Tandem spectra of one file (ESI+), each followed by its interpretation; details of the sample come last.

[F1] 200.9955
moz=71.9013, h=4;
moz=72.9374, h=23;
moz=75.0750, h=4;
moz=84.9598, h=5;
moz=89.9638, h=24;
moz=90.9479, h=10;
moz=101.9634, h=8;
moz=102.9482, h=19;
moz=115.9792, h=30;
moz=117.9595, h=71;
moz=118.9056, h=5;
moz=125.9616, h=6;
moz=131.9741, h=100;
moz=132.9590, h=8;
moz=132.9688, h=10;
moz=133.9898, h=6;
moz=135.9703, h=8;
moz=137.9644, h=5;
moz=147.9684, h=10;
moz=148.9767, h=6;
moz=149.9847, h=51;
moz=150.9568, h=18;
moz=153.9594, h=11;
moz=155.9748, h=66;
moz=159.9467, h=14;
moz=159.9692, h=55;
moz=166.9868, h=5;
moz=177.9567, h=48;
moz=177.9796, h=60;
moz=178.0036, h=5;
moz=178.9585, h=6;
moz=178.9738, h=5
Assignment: Reads as inorganic or metal-containing ion. RT = 847 s

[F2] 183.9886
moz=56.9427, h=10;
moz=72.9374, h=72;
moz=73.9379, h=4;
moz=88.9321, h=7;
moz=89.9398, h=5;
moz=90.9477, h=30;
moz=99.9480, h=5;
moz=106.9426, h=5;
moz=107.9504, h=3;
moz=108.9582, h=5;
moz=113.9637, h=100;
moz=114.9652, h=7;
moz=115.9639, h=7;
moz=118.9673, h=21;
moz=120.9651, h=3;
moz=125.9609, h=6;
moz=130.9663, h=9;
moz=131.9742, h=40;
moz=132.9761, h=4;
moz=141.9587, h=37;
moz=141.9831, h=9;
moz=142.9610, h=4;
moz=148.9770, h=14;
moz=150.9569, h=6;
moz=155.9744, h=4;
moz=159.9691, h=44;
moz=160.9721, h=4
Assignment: Reads as inorganic or metal-containing ion. RT = 847 s

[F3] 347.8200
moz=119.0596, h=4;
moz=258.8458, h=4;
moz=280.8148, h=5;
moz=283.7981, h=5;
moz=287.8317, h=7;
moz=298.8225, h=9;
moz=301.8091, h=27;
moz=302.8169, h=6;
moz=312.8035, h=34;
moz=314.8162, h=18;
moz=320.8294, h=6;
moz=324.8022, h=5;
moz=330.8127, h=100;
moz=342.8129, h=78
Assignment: Reads as inorganic or metal-containing ion. RT = 849 s

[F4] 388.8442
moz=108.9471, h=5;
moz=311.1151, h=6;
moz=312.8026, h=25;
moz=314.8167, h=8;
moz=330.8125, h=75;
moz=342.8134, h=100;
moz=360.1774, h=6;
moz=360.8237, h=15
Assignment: Reads as inorganic or metal-containing ion. RT = 849 s

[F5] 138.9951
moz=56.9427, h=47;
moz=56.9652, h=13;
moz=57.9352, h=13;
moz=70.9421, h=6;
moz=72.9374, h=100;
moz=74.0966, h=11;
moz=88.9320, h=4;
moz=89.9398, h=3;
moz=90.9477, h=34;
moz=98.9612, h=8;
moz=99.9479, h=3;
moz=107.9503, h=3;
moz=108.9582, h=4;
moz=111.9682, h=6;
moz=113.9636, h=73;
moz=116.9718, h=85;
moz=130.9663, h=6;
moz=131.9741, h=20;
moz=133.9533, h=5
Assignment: Reads as inorganic or metal-containing ion. RT = 850 s

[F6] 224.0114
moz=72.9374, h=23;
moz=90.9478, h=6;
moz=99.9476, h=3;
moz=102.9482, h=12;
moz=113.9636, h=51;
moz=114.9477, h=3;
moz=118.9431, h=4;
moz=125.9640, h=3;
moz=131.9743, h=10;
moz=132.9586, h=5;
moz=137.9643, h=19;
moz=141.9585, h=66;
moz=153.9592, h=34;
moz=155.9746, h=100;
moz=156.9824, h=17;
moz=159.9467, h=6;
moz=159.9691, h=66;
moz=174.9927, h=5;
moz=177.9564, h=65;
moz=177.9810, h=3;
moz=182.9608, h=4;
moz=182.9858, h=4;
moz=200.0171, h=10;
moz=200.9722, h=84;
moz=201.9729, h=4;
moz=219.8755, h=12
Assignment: Reads as inorganic or metal-containing ion. RT = 851 s

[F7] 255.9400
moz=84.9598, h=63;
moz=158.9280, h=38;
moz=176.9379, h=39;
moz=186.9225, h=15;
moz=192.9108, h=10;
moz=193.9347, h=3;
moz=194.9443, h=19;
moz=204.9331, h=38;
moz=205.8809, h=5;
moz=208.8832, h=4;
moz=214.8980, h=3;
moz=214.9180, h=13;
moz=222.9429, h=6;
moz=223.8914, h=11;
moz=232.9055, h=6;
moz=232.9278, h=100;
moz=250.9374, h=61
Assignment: Reads as inorganic or metal-containing ion. RT = 852 s

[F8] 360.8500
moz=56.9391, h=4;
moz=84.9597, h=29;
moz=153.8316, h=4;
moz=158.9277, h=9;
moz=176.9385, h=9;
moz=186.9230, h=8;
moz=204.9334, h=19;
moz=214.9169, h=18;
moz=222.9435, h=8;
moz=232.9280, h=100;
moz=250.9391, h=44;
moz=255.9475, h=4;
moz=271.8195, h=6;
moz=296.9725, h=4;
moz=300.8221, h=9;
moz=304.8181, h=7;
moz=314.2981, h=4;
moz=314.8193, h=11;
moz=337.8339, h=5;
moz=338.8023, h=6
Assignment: Reads as inorganic or metal-containing ion. RT = 852 s

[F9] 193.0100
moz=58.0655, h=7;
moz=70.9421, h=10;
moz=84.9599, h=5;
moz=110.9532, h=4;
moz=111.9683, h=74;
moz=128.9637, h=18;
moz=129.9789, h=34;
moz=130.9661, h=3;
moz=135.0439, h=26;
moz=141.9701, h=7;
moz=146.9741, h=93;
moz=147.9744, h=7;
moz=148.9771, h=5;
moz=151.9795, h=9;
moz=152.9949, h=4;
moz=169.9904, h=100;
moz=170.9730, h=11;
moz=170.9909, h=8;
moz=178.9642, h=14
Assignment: Reads as inorganic or metal-containing ion. RT = 852 s

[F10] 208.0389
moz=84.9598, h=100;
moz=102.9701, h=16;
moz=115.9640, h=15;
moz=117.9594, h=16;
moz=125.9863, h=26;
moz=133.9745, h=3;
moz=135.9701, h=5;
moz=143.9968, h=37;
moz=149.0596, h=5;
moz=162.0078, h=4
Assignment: Reads as calcium adduct ion (CaC7H10N3O2+). RT = 854 s

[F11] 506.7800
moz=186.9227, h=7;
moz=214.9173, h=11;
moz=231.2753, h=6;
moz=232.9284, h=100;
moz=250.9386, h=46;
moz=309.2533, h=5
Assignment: Reads as inorganic or metal-containing ion. RT = 855 s

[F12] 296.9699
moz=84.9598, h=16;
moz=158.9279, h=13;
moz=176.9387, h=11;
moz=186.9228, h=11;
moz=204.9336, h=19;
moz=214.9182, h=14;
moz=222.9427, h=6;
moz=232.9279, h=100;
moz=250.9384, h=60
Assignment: Reads as inorganic or metal-containing ion. RT = 856 s

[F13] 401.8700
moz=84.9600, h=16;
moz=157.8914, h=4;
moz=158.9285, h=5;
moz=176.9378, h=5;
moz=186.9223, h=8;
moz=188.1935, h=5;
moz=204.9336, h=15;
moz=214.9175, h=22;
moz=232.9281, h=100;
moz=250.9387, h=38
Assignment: Reads as inorganic or metal-containing ion. RT = 857 s

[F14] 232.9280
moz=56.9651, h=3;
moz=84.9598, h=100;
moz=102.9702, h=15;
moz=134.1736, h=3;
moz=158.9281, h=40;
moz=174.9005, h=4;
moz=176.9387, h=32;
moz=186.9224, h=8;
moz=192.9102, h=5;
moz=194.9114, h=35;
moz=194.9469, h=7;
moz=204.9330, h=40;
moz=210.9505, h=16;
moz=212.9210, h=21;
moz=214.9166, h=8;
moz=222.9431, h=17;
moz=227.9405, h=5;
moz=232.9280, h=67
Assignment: Reads as inorganic or metal-containing ion. RT = 859 s

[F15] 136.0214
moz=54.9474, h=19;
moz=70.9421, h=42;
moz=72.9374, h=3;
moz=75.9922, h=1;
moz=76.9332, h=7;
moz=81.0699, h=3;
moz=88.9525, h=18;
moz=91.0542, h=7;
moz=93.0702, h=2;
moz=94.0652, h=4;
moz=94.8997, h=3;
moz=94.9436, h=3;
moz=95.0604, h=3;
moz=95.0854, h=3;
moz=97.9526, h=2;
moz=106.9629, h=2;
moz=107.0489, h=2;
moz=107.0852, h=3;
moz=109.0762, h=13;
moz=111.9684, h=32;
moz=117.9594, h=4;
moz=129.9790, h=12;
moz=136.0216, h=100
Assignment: Reads as inorganic or metal-containing ion. RT = 862 s

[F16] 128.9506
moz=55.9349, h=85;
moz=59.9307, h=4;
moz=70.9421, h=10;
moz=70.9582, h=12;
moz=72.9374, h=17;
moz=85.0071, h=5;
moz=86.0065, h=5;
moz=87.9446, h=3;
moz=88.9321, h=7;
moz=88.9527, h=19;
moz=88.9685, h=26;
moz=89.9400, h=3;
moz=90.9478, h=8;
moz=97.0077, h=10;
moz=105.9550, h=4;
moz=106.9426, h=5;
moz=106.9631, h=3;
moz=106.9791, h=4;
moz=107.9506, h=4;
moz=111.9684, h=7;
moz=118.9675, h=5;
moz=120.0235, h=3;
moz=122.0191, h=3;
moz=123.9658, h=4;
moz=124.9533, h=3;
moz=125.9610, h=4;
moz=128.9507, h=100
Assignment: Reads as inorganic or metal-containing ion. RT = 866 s

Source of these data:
Mass spectrometer: Q Exactive
Run type: blank
Study: ABX 3D Mouse Plates 22-28
Repository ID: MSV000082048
